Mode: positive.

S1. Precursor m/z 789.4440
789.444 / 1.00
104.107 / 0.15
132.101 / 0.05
Composition C34H70NaO18+; not identified further. This ion alone may not settle the call. It comes off at 8.3 min.

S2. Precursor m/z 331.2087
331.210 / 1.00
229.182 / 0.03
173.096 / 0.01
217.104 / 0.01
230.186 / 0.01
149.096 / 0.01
Composition C15H32NaO6+; not identified further. This ion alone may not settle the call. It comes off at 8.4 min.

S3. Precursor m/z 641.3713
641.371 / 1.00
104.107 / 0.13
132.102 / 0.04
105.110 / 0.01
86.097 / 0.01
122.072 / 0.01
Composition C28H58NaO14+; not identified further. This ion alone may not settle the call. It comes off at 8.8 min.

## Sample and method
Sample origin: Ostreopsis
Acquired on: LTQ Orbitrap Elite
Preparation in this study: Culture supernatant extracted by solid phase extraction on PPL at pH 2 or pH 8, eluted with methanol; LC-MS/MS on LTQ Orbitrap Elite, HCD 25 fragmentation in some runs.
Material: culture supernatant
Extract: PPL solid phase extraction at pH 8
Title: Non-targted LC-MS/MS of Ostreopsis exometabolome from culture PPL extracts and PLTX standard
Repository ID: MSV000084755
